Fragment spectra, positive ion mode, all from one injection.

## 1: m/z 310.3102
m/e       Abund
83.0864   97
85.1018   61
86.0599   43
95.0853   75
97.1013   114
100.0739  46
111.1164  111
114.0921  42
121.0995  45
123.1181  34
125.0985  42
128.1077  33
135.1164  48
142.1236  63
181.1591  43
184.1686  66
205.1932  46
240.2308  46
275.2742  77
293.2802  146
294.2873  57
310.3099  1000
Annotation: Composition C20H40NO+; not identified further. Elutes at 6.6 min.

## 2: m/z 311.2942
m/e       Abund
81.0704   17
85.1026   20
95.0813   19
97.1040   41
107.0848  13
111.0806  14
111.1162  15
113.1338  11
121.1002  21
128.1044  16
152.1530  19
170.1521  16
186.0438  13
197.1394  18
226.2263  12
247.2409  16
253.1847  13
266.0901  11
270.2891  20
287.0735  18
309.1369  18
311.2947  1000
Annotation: Ion C20H39O2+, likely [M+H]+ of C20H38O2; structure open. Elutes at 6.7 min.

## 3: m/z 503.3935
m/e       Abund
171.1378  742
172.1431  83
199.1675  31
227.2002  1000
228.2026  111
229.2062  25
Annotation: [M+H]+ of C28H54O7; a weak lead is CCCCCCCCCCCC(=O)OCCOCCOCCOCCOC(=O)CCCCCCC or something close to it. (p = 0.67). Elutes at 6.9 min.
Candidates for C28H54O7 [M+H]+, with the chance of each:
CCCCCCCCCCCC(=O)OCCOCCOCCOCCOC(=O)CCCCCCC: 0.67
other: 0.33

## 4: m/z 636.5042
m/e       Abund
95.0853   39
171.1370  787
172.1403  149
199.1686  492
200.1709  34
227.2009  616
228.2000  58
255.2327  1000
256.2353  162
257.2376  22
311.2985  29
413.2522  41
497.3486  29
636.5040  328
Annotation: Composition C34H70NO9+; not identified further. A better scan would help confirm this. (p = 0.95). Elutes at 7.1 min.

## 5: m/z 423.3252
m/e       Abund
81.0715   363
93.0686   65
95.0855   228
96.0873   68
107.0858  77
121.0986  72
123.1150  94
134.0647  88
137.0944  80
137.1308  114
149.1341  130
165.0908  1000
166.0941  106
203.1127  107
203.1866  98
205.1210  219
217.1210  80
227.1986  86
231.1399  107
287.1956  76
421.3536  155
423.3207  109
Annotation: Ion C29H43O2+, likely [M+H]+ of C29H42O2; structure open. Class: Prenol lipids. (p = 0.73). Elutes at 7.9 min.
Candidates, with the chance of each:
CC(C)=CCCC(C)=CC=CC(C)=CCCC1(C)CCc2c(C)c(O)c(C)c(C)c2O1 as [M+H]+: 0.14
Vatiquinone, CC(C)=CCCC(C)=CCCC(C)=CCCC(C)(O)CCC1=C(C)C(=O)C(C)=C(C)C1=O as [M+H-H2O]+: 0.05
other: 0.81

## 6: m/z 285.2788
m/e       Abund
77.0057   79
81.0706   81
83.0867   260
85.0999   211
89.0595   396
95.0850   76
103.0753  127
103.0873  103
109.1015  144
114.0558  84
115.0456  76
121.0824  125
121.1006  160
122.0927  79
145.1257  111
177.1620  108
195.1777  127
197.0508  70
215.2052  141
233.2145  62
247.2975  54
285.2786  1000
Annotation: [M+H]+ of C18H36O2; a weak lead is ethyl hexadecanoate, CCCCCCCCCCCCCCCC(=O)OCC or something close to it. Elutes at 7.2 min.

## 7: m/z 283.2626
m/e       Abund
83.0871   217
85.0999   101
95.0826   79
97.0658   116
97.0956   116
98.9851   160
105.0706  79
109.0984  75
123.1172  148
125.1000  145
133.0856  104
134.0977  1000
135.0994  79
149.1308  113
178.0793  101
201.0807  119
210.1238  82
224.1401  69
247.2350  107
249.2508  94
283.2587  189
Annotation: Composition C18H35O2+; not identified further. A better scan would help confirm this. Elutes at 6.6 min.

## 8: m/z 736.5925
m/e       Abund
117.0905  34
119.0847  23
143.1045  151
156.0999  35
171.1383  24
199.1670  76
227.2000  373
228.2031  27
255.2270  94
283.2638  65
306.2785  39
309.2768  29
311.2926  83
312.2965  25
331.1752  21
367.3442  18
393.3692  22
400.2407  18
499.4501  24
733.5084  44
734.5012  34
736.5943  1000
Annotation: Low-mass fragments fit 119.0847 C9H11+, 117.0905 C6H13O2+. Formula: undetermined. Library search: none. Elutes at 7.5 min.

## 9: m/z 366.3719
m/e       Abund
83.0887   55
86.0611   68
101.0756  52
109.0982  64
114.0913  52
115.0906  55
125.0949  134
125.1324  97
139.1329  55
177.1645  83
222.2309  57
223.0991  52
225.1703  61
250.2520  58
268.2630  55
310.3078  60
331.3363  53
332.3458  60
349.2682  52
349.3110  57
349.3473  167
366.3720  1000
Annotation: Neutral losses: C4H8 to 310.3078. Best ion formula, uncertain: C24H48NO+. Elutes at 8.0 min.

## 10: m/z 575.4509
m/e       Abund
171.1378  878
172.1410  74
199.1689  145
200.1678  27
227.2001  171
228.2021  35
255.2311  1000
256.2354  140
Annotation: Best ion formula, uncertain: C32H63O8+. (p = 0.64). Elutes at 7.3 min.
Candidates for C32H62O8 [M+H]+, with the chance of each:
CCCCCCCCCCCCCC(=O)OCCOCCOCCOCCOCCOC(=O)CCCCCCC (in silico): 0.16
other: 0.84

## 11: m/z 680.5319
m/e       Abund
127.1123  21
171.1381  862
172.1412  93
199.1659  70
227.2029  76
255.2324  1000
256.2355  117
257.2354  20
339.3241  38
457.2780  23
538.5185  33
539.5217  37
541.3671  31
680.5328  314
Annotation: Ion C36H74NO10+, likely [M+NH4]+ of C36H70O10; structure open. Elutes at 7.0 min.

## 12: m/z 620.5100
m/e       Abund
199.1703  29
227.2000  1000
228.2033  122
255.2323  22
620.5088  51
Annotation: [M+NH4]+ of C34H66O8; a weak lead is CCCCCCCCCCCC(=O)OCCOCCOCCOCCOCCOC(=O)CCCCCCCCCCC or something close to it. Class: Fatty Acyls. (p = 0.57). Elutes at 7.8 min.
Candidates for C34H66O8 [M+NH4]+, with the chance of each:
CCCCCCCCCCCC(=O)OCCOCCOCCOCCOCCOC(=O)CCCCCCCCCCC: 0.57
other: 0.43

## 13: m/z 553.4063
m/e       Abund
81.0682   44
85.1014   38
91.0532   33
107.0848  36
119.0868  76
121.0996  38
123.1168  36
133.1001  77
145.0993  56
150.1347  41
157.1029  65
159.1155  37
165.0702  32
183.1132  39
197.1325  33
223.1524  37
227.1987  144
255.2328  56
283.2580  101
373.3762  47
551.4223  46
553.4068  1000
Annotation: Low-mass fragments fit 123.1168 C9H15+, 107.0848 C8H11+, 85.1014 C6H13+. Formula: undetermined. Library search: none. Elutes at 7.5 min.

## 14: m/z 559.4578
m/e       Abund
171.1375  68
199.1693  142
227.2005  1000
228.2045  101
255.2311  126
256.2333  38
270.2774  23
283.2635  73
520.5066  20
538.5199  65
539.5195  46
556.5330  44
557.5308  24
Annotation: Best ion formula, uncertain: C32H63O7+. (p = 0.51). Elutes at 8.0 min.
Candidates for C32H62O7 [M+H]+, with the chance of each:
CCCCCCCCCCCC(=O)OCCOCCOCCOCCOC(=O)CCCCCCCCCCC: 0.43
other: 0.57

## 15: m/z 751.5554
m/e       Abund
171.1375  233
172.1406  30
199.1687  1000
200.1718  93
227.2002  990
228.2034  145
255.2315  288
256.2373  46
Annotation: Low-mass fragments fit 171.1375 C10H19O2+. Tentative formulas, best first: C40H79O12+ (score 0.76, explains 72%). Top candidate: [M+H]+ of C40H78O12. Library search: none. Elutes at 6.7 min.

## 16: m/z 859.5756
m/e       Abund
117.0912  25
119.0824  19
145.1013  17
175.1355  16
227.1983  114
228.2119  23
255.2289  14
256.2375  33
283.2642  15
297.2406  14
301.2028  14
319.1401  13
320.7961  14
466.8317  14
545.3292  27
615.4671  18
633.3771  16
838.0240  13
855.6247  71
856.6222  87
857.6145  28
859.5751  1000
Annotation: Low-mass fragments fit 145.1013 C11H13+, 117.0912 C6H13O2+. Formula: undetermined. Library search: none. Elutes at 7.0 min.

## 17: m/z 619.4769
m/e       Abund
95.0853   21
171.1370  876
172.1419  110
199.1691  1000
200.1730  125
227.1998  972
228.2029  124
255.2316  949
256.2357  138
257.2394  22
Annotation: Best ion formula, uncertain: C34H67O9+. This ion alone may not settle the call. (p = 0.73). Elutes at 7.1 min.

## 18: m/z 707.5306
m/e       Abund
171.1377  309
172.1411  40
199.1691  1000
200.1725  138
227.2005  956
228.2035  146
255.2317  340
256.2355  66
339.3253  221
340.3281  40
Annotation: Best ion formula, uncertain: C38H75O11+. (p = 0.54). Elutes at 6.8 min.
Candidates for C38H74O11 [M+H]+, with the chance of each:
CCCCCCCCCCCCCC(=O)OCCOCCOCCOCCOCCOCCOCCOCCOC(=O)CCCCCCC (in silico): 0.14
other: 0.86

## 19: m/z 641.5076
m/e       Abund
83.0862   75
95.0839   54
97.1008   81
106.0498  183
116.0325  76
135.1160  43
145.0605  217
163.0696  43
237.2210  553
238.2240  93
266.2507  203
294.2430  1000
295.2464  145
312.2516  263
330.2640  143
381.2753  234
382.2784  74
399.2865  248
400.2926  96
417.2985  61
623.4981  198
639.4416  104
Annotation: Ion C36H69N2O7+, likely [M+H]+ of C36H68N2O7; structure open. Class: Carboxylic acids and derivatives. (p = 0.98). Elutes at 7.7 min.
Candidates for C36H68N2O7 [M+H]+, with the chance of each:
Topostin D (D640), CCCCCCCCCCCCCC(CC(=O)NCC(=O)NC(CO)C(=O)O)OC(=O)CCCCCCCCCCCC(C)C: 0.14
CC(C)CCCCCCCCCCCC(=O)OC(CCCCCCCCCCC(C)C)CC(=O)NCC(=O)NC(CO)C(=O)O: 0.14
NAGlySer 15:0/16:0, CCCCCCCCCCCCCCC(=O)OC(CCCCCCCC)CCCCCCC(=O)NCC(=O)NC(CO)C(=O)O: 0.04
other: 0.68

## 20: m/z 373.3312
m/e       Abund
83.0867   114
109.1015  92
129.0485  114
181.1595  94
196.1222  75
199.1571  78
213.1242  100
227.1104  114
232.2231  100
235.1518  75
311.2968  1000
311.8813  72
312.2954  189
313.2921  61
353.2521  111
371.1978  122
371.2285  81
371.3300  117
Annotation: Composition C22H45O4+; not identified further. A better scan would help confirm this. Elutes at 7.0 min.

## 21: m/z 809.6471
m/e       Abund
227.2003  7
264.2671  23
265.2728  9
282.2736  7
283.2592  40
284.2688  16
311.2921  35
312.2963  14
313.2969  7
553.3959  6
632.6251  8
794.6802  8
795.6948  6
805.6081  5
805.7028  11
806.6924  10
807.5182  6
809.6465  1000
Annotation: Best ion formula, uncertain: C46H90NaO9+. This ion alone may not settle the call. Elutes at 8.1 min.

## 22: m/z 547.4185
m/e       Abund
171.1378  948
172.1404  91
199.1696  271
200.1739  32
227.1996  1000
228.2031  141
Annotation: [M+H]+ of C30H58O8; a weak lead is CCCCCCCCCCCC(=O)OCCOCCOCCOCCOCCOC(=O)CCCCCCC or something close to it. Class: Glycerolipids. (p = 0.70). Elutes at 6.7 min.
Candidates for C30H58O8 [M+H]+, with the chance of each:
CCCCCCCCCCCC(=O)OCCOCCOCCOCCOCCOC(=O)CCCCCCC: 0.70
CCCCCCCCCCCC(=O)OCCOCCOCCOCCOCCOC(=O)C(CC)CCCC: 0.08
other: 0.22

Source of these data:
Organism or sample type: Homo sapiens
MS platform: maXis
Extract: 90% ethanol-water
Material: feces (swab extract)
Study: AMG Veg 500 09222016
